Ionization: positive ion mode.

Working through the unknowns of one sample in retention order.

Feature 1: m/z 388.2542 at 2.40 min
70.0654 115
72.0810 48
81.0336 25
84.0809 53
86.0965 83
87.0441 36
89.0597 999 C4H9O2+
90.0630 50
116.0707 40
129.1026 25
133.0862 547 C6H13O3+
134.0896 40
177.1123 106 C8H17O4+
283.1748 29
371.2274 120 C16H35O9+ (NH3 lost)
ID: Likely Octaethylene glycol, OCCOCCOCCOCCOCCOCCOCCOCCO (C16H34O9, [M+NH4]+). Class: Organooxygen compounds.
Candidates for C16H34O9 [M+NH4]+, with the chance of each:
0.89 Octaethylene glycol, OCCOCCOCCOCCOCCOCCOCCOCCO
0.11 none of these

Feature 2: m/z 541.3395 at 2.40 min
70.0654 236 C4H8N+
72.0810 106 C4H10N+
84.0808 174 C5H10N+
86.0963 96 C5H12N+
98.0965 99 C6H12N+
112.1121 370 C7H14N+
113.0711 61 C5H9N2O+
129.1024 84 C6H13N2O+
129.1388 339 C7H17N2+
151.0754 165 C9H11O2+
155.1178 92 C8H15N2O+
191.0704 999 C11H11O3+
192.0740 119
206.1175 63 C12H16NO2+
231.0975 67 C9H15N2O5+
247.1436 44 C14H19N2O2+
248.1280 211 C14H18NO3+
303.1692 66 C17H23N2O3+
319.2010 58 C18H27N2O3+
362.2440 113 C20H32N3O3+
377.2538 165 C20H33N4O3+
541.3386 364 precursor
ID: C30H45N4O5+; most likely C30H44N4O5 as [M+H]+. No structure assigned.

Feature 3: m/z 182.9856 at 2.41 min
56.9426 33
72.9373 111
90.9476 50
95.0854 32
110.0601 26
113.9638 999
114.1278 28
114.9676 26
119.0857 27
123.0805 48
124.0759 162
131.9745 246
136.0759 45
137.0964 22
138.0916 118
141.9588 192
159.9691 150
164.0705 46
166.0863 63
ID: Reads as inorganic or metal-containing ion.

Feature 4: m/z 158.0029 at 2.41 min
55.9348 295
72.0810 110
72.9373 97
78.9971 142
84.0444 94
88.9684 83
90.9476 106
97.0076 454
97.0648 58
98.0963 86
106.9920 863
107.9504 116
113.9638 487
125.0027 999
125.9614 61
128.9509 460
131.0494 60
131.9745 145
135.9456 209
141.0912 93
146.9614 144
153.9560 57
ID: Likely iron adduct ion: FeC5H10O2+. This scan alone may not settle the call.

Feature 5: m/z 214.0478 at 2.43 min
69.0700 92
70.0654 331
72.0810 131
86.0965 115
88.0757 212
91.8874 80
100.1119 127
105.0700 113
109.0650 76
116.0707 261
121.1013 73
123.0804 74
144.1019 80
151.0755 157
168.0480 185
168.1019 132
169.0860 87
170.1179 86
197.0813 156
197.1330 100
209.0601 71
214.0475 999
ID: Ion formula probably C10H9NNaO3+. Another ion of the same compound would help confirm this.

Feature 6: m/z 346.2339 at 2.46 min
56.0500 36
70.0655 97 C4H8N+
72.0811 45 C4H10N+
74.0603 97 C3H8NO+
81.0337 33
84.0445 37
84.0809 60 C5H10N+
86.0965 290 C5H12N+
101.0710 196 C4H9N2O+
116.0707 29
120.0810 39
123.0442 28
142.1230 87 C8H16NO+
143.1180 68 C7H15N2O+
164.0704 29
187.1444 999 C9H19N2O2+
188.1479 113
208.0602 24
215.1389 165 C10H19N2O3+
245.1863 24
275.0911 50
284.0914 32
ID: Tentatively Thr-Leu-Ile, CCC(C)C(NC(=O)C(CC(C)C)NC(=O)C(N)C(C)O)C(=O)O or a related isomer (C16H31N3O5, [M+H]+). Class: Polypeptides.
Candidates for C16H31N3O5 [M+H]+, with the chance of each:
0.13 Thr-Ile-Ile, CCC(C)C(NC(=O)C(NC(=O)C(N)C(C)O)C(C)CC)C(=O)O
0.07 Thr-Ile-Leu, CCC(C)C(NC(=O)C(N)C(C)O)C(=O)NC(CC(C)C)C(=O)O
0.05 Thr-Leu-Ile, CCC(C)C(NC(=O)C(CC(C)C)NC(=O)C(N)C(C)O)C(=O)O
0.75 none of these

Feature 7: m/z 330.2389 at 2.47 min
60.0448 43 C2H6NO+
70.0654 84 C4H8N+
72.0810 588 C4H10N+
73.0844 37
81.0336 38
84.0808 126 C5H10N+
86.0965 394 C5H12N+
87.0553 79 C3H7N2O+
98.0964 281 C6H12N+
105.0658 33
116.0706 66 C5H10NO2+
120.0811 36
128.1071 73 C7H14NO+
132.1022 66 C6H14NO2+
149.0600 36
171.1492 356 C9H19N2O+
172.1527 35
173.1287 999 C8H17N2O2+
185.1651 40 C10H21N2O+
199.1446 179 C10H19N2O2+
201.1236 179 C9H17N2O3+
284.0920 43
ID: C16H32N3O4+; most likely C16H31N3O4 as [M+H]+. No structure assigned. This scan alone may not settle the call.
Candidates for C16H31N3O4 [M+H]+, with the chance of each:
0.24 Val-Val-Ile, CCC(C)C(NC(=O)C(NC(=O)C(N)C(C)C)C(C)C)C(=O)O
0.07 Val-Val-Leu, CC(C)CC(NC(=O)C(NC(=O)C(N)C(C)C)C(C)C)C(=O)O
0.69 none of these

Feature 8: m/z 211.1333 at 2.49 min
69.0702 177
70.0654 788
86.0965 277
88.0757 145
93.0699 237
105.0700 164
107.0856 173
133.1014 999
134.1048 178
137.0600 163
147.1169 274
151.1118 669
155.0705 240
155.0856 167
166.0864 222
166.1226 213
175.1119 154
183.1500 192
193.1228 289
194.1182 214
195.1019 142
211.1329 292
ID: Losses from the precursor: H2O to 193.1228, C4H8 to 155.0705, C2H4O2 to 151.1118, CH2O2 + H2O to 147.1169. Fragments with one fitting formula: 155.0705 C8H11O3+, 151.1118 C10H15O+, 147.1169 C11H15+, 133.1014 C10H13+, 107.0856 C8H11+, 105.0700 C8H9+, 93.0699 C7H9+, 88.0757 C4H10NO+, 86.0965 C5H12N+, 69.0702 C5H9+. Commonly read as 86.0965 (leucine or isoleucine immonium), though other structures fit.

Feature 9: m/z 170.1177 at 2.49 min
55.0547 89 C4H7+
67.0545 100 C5H7+
69.0702 117 C5H9+
82.0652 94 C5H8N+ (C4H8O2 lost)
83.0856 99 C6H11+ (C3H5NO2 lost)
85.0648 134 C5H9O+ (C4H7NO lost)
93.0699 161 C7H9+ (C2H7NO2 lost)
95.0855 328 C7H11+ (C2H5NO2 lost)
96.0808 80 C6H10N+ (C3H6O2 lost)
97.0648 112 C6H9O+ (C3H7NO lost)
100.1120 462 C6H14N+ (C3H2O2 lost)
110.0602 376 C6H8NO+ (C3H8O lost)
110.0965 454 C7H12N+ (C2H4O2 lost)
111.0805 206 C7H11O+ (C2H5NO lost)
113.1073 84
125.0963 169 C8H13O+ (CH3NO lost)
127.1119 152 C8H15O+ (HNCO lost)
138.0916 999 C8H12NO+ (CH4O lost)
139.0949 106
140.1073 333 C8H14NO+ (CH2O lost)
142.1467 373
170.1176 558 precursor
ID: C9H16NO2+; most likely C9H15NO2 as [M+H]+. No structure assigned.

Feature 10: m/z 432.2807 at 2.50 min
70.0654 38
72.0810 27
84.0809 23
86.0965 53
87.0440 58 C4H7O2+
89.0597 999 C4H9O2+
90.0630 48
131.0707 23
133.0861 612 C6H13O3+
134.0895 40
177.1122 145 C8H17O4+
415.2537 86 C18H39O10+ (NH3 lost)
416.2574 25
ID: Likely Nonaethylene glycol, OCCOCCOCCOCCOCCOCCOCCOCCOCCO (C18H38O10, [M+NH4]+). Class: Organooxygen compounds.
Candidates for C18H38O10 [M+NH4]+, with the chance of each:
0.87 Nonaethylene glycol, OCCOCCOCCOCCOCCOCCOCCOCCOCCO
0.13 none of these

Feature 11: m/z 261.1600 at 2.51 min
60.0812 380 C3H10N+ protonated trimethylamine
70.0654 48 C4H8N+
84.0808 30
86.0601 29
86.0965 56 C5H12N+
102.0372 32
109.0650 28
120.0810 52 C8H10N+
160.0757 700 C10H10NO+
161.0790 85
169.0865 36
170.0601 43
173.0599 51 C11H9O2+ (C4H12N2 lost)
201.0551 35
202.0867 999 C12H12NO2+ (C3H9N lost)
203.0901 120
215.0704 29
217.0858 36
243.0650 42
244.0972 48
245.0808 32
261.1588 107 precursor
ID: Likely COC(=O)C(Cc1c[nH]c2ccccc12)[N+](C)(C)C (C15H21N2O2, [M]+). Class: Carboxylic acids and derivatives.
Candidates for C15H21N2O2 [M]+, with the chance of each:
0.70 COC(=O)C(Cc1c[nH]c2ccccc12)[N+](C)(C)C
0.30 none of these

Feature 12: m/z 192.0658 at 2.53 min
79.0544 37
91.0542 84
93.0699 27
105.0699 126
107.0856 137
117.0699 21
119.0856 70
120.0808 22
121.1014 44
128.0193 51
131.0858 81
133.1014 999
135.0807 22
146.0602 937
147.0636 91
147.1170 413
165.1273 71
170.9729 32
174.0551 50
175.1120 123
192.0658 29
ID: C10H10NO3+; most likely C10H9NO3 as [M+H]+. No structure assigned. Much of the strong signal is not assigned to this ion.

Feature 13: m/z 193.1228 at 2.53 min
79.0545 37
89.0596 44
91.0542 87 C7H7+
93.0701 35
105.0699 127 C8H9+ (C4H8O2 lost)
107.0855 137 C8H11+ (C4H6O2 lost)
119.0859 34
120.0809 75
121.1012 45 C9H13+ (C3H4O2 lost)
131.0856 70 C10H11+ (C2H6O2 lost)
133.1014 999 C10H13+ (C2H4O2 lost)
134.1047 116
135.0442 59 C8H7O2+ (C4H10 lost)
146.0602 159
147.0635 73
147.1170 494 C11H15+ (CH2O2 lost)
148.1203 67
151.1120 30
165.1273 75 C11H17O+ (CO lost)
170.9732 61
175.1118 118 C12H15O+ (H2O lost)
193.1227 203 precursor
ID: [M+H-H2O]+ of C12H18O3; probably Jasmonic acid, CCC=CCC1C(=O)CCC1CC(=O)O or a near isomer.
Candidates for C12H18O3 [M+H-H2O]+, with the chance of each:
0.37 Jasmonic acid, CCC=CCC1C(=O)CCC1CC(=O)O
0.63 none of these

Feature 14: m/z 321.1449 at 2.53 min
70.0653 29
84.0808 53 C5H10N+
86.0965 37
116.0708 28
120.0809 27
122.0602 416 C7H8NO+
123.0635 31
124.0758 30
130.0865 48 C6H12NO2+
136.0760 999 C8H10NO+
137.0793 85
150.0550 727 C8H8NO2+
151.0583 60
164.0705 106 C9H10NO2+
166.0862 27
168.0655 121 C8H10NO3+
182.0815 57 C9H12NO3+
243.1126 43 C14H15N2O2+ (C2H6O3 lost)
285.1225 25
286.1076 34
303.1699 53
304.1175 26
ID: Ion formula probably C16H21N2O5+. The call may need more than this one scan.

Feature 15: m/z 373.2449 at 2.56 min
70.0654 112 C4H8N+
81.0336 73 C5H5O+
83.0605 67 C4H7N2+
84.0445 104 C4H6NO+
84.0809 227 C5H10N+
86.0965 999 C5H12N+
116.0710 63 C5H10NO2+
128.0708 53 C6H10NO2+
129.0662 72 C5H9N2O2+
131.1183 57 C6H15N2O+
132.1022 463 C6H14NO2+
170.1180 48 C9H16NO2+
196.1449 154 C10H18N3O+
197.1289 261 C10H17N2O2+
214.1552 95 C10H20N3O2+
215.1390 250 C10H19N2O3+
224.1393 55 C11H18N3O2+
225.1236 81 C11H17N2O3+
242.1498 104 C11H20N3O3+
243.1339 132 C11H19N2O4+
268.1658 69 C13H22N3O3+
355.2341 86 C17H31N4O4+ (H2O lost)
ID: Tentatively Gln-Leu-Ile, CCC(C)C(NC(=O)C(CC(C)C)NC(=O)C(N)CCC(N)=O)C(=O)O or a related isomer (C17H32N4O5, [M+H]+). Class: Carboxylic acids and derivatives.
